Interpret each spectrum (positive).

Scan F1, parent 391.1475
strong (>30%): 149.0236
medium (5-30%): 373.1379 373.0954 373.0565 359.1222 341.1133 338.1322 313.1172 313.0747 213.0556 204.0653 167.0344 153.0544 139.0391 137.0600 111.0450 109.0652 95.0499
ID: Precursor loses H2O to 373.1379, CH4O to 359.1222. Formula candidates: C20H21F2N2O4+ 0.55. The first would be C20H20F2N2O4 as [M+H]+. If C20H21F2N2O4+: fragments: 373.1379 C20H19F2N2O3+, 359.1222 C19H17F2N2O3+, 313.1172 C18H15F2N2O+, 204.0653 C11H10NO3+, 167.0344 C8H7O4+, 153.0544 C8H9O3+, 149.0236 C8H5O3+, 139.0391 C7H7O3+, 137.0600 C8H9O2+, 109.0652 C7H9O+. Retention 184 s.

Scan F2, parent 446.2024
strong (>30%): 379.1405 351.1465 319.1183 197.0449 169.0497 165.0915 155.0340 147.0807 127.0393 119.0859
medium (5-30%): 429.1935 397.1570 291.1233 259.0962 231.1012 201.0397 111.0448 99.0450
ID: Small ions: 119.0859 C9H11+, 111.0448 C6H7O2+, 99.0450 C5H7O2+. Retention 253 s.

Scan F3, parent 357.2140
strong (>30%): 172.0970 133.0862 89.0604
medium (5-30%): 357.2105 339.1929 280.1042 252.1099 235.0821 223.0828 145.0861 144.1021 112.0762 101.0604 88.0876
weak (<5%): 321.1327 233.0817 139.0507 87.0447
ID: Likely formula C15H32O9 ([M+H]+, ion C15H33O9+). Some main peaks are unassigned, so the spectrum may be mixed. Retention 166 s.

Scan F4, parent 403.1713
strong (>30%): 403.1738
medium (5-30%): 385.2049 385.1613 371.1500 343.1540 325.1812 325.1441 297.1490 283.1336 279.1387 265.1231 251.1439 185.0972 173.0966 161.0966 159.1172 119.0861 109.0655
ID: Tentative composition C20H28NaO7+. Another ion of the same compound would help confirm this. Retention 265 s.
Peaks: 109.0655 C7H9O+; 119.0861 C9H11+; 159.1172 C12H15+; 161.0966 C11H13O+; 173.0966 C12H13O+; 185.0972 C13H13O+; 251.1439 C18H19O+ (C2H9NaO6 lost); 265.1231 C18H17O2+ (C2H11NaO5 lost); 279.1387 C19H19O2+ (CH9NaO5 lost); 283.1336 C18H19O3+ (C2H9NaO4 lost); 343.1540 C18H24NaO5+ (C2H4O2 lost); 371.1500 C19H24NaO6+ (CH4O lost); 385.1613 C20H26NaO6+ (H2O lost); 403.1738 C20H28NaO7+ (precursor)

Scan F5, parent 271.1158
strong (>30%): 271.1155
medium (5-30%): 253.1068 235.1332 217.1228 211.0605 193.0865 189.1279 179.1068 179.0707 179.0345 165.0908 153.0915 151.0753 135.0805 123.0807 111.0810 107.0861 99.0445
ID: Precursor loses H2O to 253.1068. Small ions: 107.0861 C8H11+. Retention 209 s.

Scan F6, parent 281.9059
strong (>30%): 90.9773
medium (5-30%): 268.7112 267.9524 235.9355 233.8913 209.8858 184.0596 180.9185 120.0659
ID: Likely inorganic or metal-containing ion. Retention 35 s.

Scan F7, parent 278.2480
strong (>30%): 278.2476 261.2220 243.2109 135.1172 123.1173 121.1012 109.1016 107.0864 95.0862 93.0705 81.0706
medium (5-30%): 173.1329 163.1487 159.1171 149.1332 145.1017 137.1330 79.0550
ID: Probably FA 18:3 amide, C18H31NO, as [M+H]+. Retention 370 s.
Peaks: 79.0550 C6H7+ (C12H25NO lost); 81.0706 C6H9+ (C12H23NO lost); 93.0705 C7H9+ (C11H23NO lost); 95.0862 C7H11+ (C11H21NO lost); 107.0864 C8H11+ (C10H21NO lost); 109.1016 C8H13+ (C10H19NO lost); 121.1012 C9H13+ (C9H19NO lost); 123.1173 C9H15+ (C9H17NO lost); 135.1172 C10H15+ (C8H17NO lost); 137.1330 C10H17+ (C8H15NO lost); 145.1017 C11H13+ (C7H19NO lost); 149.1332 C11H17+ (C7H15NO lost); 163.1487 C12H19+ (C6H13NO lost); 243.2109 C18H27+ (H2O + NH3 lost); 261.2220 C18H29O+ (NH3 lost); 278.2476 C18H32NO+ (precursor)

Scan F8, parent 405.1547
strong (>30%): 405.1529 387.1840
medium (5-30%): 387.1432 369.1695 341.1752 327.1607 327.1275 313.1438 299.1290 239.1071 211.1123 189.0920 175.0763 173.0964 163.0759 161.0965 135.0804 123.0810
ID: Likely formula C19H26O8 ([M+Na]+, ion C19H26NaO8+). Another ion of the same compound would help confirm this. Retention 240 s.
Peaks: 123.0810 C8H11O+; 135.0804 C9H11O+; 161.0965 C11H13O+; 163.0759 C10H11O2+; 173.0964 C12H13O+; 175.0763 C11H11O2+; 189.0920 C12H13O2+; 211.1123 C15H15O+ (C4H11NaO7 lost); 239.1071 C16H15O2+ (C3H11NaO6 lost); 299.1290 C18H19O4+ (CH7NaO4 lost); 387.1432 C19H24NaO7+ (H2O lost); 405.1529 C19H26NaO8+ (precursor)

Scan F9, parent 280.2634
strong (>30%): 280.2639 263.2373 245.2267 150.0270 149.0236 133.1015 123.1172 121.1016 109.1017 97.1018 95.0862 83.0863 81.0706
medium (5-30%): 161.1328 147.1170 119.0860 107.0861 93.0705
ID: A weak lead: FA 18:2 amide, C18H33NO, [M+H]+. Retention 404 s.
Peaks: 81.0706 C6H9+ (C12H25NO lost); 83.0863 C6H11+ (C12H23NO lost); 93.0705 C7H9+ (C11H25NO lost); 95.0862 C7H11+ (C11H23NO lost); 97.1018 C7H13+ (C11H21NO lost); 107.0861 C8H11+ (C10H23NO lost); 109.1017 C8H13+ (C10H21NO lost); 119.0860 C9H11+ (C9H23NO lost); 121.1016 C9H13+ (C9H21NO lost); 123.1172 C9H15+ (C9H19NO lost); 133.1015 C10H13+ (C8H21NO lost); 147.1170 C11H15+ (C7H19NO lost); 245.2267 C18H29+ (H2O + NH3 lost); 263.2373 C18H31O+ (NH3 lost); 280.2639 C18H34NO+ (precursor)

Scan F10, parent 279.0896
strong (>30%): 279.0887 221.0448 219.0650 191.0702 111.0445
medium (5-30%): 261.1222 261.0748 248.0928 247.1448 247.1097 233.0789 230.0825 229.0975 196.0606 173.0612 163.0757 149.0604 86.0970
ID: Probably not a sample metabolite as such: calcium adduct ion, CaC11H20O4Na+. Retention 173 s.

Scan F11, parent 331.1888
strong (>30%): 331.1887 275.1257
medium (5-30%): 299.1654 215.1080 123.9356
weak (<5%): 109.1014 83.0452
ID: Tentative composition C18H28NaO4+. Retention 406 s.
Peaks: 109.1014 C8H13+; 275.1257 C14H20NaO4+ (C4H8 lost); 331.1887 C18H28NaO4+ (precursor)

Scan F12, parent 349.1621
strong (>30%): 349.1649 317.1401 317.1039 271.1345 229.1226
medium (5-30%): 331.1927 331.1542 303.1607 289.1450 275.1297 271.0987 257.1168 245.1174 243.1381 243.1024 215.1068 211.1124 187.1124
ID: Composition C19H25O6+; not identified further. Retention 278 s.
Peaks: 187.1124 C13H15O+ (C6H10O5 lost); 211.1124 C15H15O+ (C4H10O5 lost); 215.1068 C14H15O2+ (C5H10O4 lost); 229.1226 C15H17O2+ (C4H8O4 lost); 243.1024 C15H15O3+ (C4H10O3 lost); 243.1381 C16H19O2+ (C3H6O4 lost); 245.1174 C15H17O3+ (C4H8O3 lost); 257.1168 C16H17O3+ (C3H8O3 lost); 271.0987 C16H15O4+ (C3H10O2 lost); 271.1345 C17H19O3+ (C2H6O3 lost); 275.1297 C16H19O4+ (C3H6O2 lost); 289.1450 C17H21O4+ (C2H4O2 lost); 303.1607 C18H23O4+ (CH2O2 lost); 317.1401 C18H21O5+ (CH4O lost); 331.1542 C19H23O5+ (H2O lost); 349.1649 C19H25O6+ (precursor)

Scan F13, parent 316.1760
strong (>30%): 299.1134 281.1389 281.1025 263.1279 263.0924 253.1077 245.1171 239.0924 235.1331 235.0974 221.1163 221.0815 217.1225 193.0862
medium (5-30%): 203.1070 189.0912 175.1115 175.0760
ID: Likely formula C15H22O6 ([M+NH4]+, ion C15H26NO6+). Retention 194 s.
Peaks: 175.1115 C12H15O+ (C3H11NO5 lost); 189.0912 C12H13O2+ (C3H13NO4 lost); 203.1070 C13H15O2+ (C2H11NO4 lost); 217.1225 C14H17O2+ (CH9NO4 lost); 221.0815 C12H13O4+ (C3H13NO2 lost); 235.0974 C13H15O4+ (C2H11NO2 lost); 235.1331 C14H19O3+ (CH7NO3 lost); 239.0924 C12H15O5+ (C3H11NO lost); 245.1171 C15H17O3+ (H9NO3 lost); 253.1077 C13H17O5+ (C2H9NO lost); 263.1279 C15H19O4+ (2 H2O + NH3 lost); 281.1389 C15H21O5+ (H2O + NH3 lost)

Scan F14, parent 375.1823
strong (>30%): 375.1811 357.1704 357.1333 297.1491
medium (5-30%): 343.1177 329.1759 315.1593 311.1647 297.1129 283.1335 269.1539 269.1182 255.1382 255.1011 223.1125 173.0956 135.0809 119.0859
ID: Tentative composition C21H27O6+. Retention 245 s.
Peaks: 119.0859 C9H11+; 135.0809 C9H11O+; 173.0956 C12H13O+; 223.1125 C16H15O+ (C5H12O5 lost); 255.1011 C16H15O3+ (C5H12O3 lost); 255.1382 C17H19O2+ (C4H8O4 lost); 269.1182 C17H17O3+ (C4H10O3 lost); 269.1539 C18H21O2+ (C3H6O4 lost); 283.1335 C18H19O3+ (C3H8O3 lost); 297.1129 C18H17O4+ (C3H10O2 lost); 297.1491 C19H21O3+ (C2H6O3 lost); 311.1647 C20H23O3+ (CH2O2 + H2O lost); 315.1593 C19H23O4+ (C2H4O2 lost); 329.1759 C20H25O4+ (CH2O2 lost); 357.1704 C21H25O5+ (H2O lost); 375.1811 C21H27O6+ (precursor)

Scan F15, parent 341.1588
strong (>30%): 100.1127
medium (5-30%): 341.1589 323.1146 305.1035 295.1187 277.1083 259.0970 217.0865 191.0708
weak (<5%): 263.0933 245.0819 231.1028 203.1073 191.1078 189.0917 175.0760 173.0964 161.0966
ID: Tentative composition C17H25O7+. A better scan would help confirm this. Some main peaks are unassigned, so the spectrum may be mixed. Retention 177 s.

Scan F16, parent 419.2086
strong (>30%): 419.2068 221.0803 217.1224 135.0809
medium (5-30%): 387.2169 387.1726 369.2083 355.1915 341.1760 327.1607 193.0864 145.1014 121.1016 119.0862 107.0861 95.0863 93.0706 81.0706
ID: Tentative composition C23H31O7+. A better scan would help confirm this. Retention 302 s.
Peaks: 81.0706 C6H9+; 93.0706 C7H9+; 95.0863 C7H11+; 107.0861 C8H11+; 119.0862 C9H11+; 121.1016 C9H13+; 135.0809 C9H11O+; 145.1014 C11H13+; 193.0864 C11H13O3+; 217.1224 C14H17O2+; 221.0803 C12H13O4+ (C11H18O3 lost); 327.1607 C20H23O4+ (C3H8O3 lost); 341.1760 C21H25O4+ (C2H6O3 lost); 355.1915 C22H27O4+ (CH2O2 + H2O lost); 419.2068 C23H31O7+ (precursor)

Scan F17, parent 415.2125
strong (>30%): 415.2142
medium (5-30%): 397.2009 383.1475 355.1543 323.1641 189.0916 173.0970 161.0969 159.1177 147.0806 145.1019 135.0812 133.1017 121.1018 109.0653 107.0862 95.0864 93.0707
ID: Tentative composition C24H31O6+. Retention 299 s.
Peaks: 93.0707 C7H9+; 95.0864 C7H11+; 107.0862 C8H11+; 109.0653 C7H9O+; 121.1018 C9H13+; 133.1017 C10H13+; 135.0812 C9H11O+; 145.1019 C11H13+; 147.0806 C10H11O+; 159.1177 C12H15+; 161.0969 C11H13O+; 173.0970 C12H13O+; 189.0916 C12H13O2+; 323.1641 C21H23O3+ (C3H8O3 lost); 355.1543 C21H23O5+ (C3H8O lost); 397.2009 C24H29O5+ (H2O lost); 415.2142 C24H31O6+ (precursor)

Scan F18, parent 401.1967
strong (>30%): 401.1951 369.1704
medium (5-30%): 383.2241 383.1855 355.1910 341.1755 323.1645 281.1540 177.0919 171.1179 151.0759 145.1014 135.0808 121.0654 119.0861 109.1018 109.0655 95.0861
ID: Likely formula C23H28O6 ([M+H]+, ion C23H29O6+). Retention 297 s.
Peaks: 95.0861 C7H11+; 109.0655 C7H9O+; 109.1018 C8H13+; 119.0861 C9H11+; 121.0654 C8H9O+; 135.0808 C9H11O+; 145.1014 C11H13+; 151.0759 C9H11O2+; 171.1179 C13H15+; 177.0919 C11H13O2+; 281.1540 C19H21O2+ (C4H8O4 lost); 323.1645 C21H23O3+ (C2H6O3 lost); 341.1755 C21H25O4+ (C2H4O2 lost); 355.1910 C22H27O4+ (CH2O2 lost); 369.1704 C22H25O5+ (CH4O lost); 383.1855 C23H27O5+ (H2O lost); 401.1951 C23H29O6+ (precursor)

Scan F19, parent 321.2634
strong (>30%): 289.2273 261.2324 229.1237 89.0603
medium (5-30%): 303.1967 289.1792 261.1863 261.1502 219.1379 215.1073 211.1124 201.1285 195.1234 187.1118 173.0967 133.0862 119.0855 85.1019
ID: Small ions: 119.0855 C9H11+, 89.0603 C4H9O2+, 85.1019 C6H13+. Retention 339 s.

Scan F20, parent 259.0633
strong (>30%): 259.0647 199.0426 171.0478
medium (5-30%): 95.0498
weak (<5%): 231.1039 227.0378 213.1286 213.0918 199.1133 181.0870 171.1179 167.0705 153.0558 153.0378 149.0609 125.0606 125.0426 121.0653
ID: Likely formula C11H14O5S ([M+H]+, ion C11H15O5S+). Retention 236 s.
Peaks: 95.0498 C6H7O+ (C5H8O4S lost); 121.0653 C8H9O+ (C3H6O4S lost); 167.0705 C9H11O3+ (C2H4O2S lost); 171.0478 C8H11O2S+ (C3H4O3 lost); 199.0426 C9H11O3S+ (C2H4O2 lost); 227.0378 C10H11O4S+ (CH4O lost); 259.0647 C11H15O5S+ (precursor)

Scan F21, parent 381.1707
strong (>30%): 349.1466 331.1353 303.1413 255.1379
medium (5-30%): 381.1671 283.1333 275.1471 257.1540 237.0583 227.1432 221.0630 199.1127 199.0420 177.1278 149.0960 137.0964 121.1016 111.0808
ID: Precursor loses CH4O to 349.1466. Small ions: 121.1016 C9H13+. Retention 349 s.

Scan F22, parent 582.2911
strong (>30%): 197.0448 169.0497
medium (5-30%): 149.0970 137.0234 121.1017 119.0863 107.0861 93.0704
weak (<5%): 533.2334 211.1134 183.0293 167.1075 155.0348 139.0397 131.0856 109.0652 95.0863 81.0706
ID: Likely formula C29H40O11 ([M+NH4]+, ion C29H44NO11+). Retention 308 s.
Peaks: 81.0706 C6H9+; 93.0704 C7H9+; 95.0863 C7H11+; 107.0861 C8H11+; 109.0652 C7H9O+; 119.0863 C9H11+; 121.1017 C9H13+; 131.0856 C10H11+; 137.0234 C7H5O3+; 139.0397 C7H7O3+; 149.0970 C10H13O+; 155.0348 C7H7O4+; 167.1075 C10H15O2+; 169.0497 C8H9O4+; 183.0293 C8H7O5+; 197.0448 C9H9O5+; 211.1134 C15H15O+

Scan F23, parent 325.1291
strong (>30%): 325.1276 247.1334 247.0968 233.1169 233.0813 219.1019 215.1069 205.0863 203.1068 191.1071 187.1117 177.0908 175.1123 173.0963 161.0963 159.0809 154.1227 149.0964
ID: Tentative composition C16H21O7+. A better scan would help confirm this. Retention 227 s.
Peaks: 149.0964 C10H13O+ (C6H8O6 lost); 159.0809 C11H11O+ (C5H10O6 lost); 161.0963 C11H13O+ (C5H8O6 lost); 173.0963 C12H13O+ (C4H8O6 lost); 175.1123 C12H15O+ (C4H6O6 lost); 177.0908 C11H13O2+ (C5H8O5 lost); 187.1117 C13H15O+ (C3H6O6 lost); 191.1071 C12H15O2+ (C4H6O5 lost); 203.1068 C13H15O2+ (C3H6O5 lost); 205.0863 C12H13O3+ (C4H8O4 lost); 215.1069 C14H15O2+ (C2H6O5 lost); 219.1019 C13H15O3+ (C3H6O4 lost); 233.0813 C13H13O4+ (C3H8O3 lost); 233.1169 C14H17O3+ (C2H4O4 lost); 247.0968 C14H15O4+ (C2H6O3 lost); 247.1334 C15H19O3+ (CH2O4 lost); 325.1276 C16H21O7+ (precursor)

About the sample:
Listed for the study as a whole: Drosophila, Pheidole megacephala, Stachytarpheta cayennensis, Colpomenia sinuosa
Mass spectrometer: Q Exactive
Run details: material: seawater dissolved organic matter; latitude and longitude as deposited: 21.63 N, 158.04 W; extract: methanol (100%); method: C18 reverse phase, positive mode, Q Exactive
Study: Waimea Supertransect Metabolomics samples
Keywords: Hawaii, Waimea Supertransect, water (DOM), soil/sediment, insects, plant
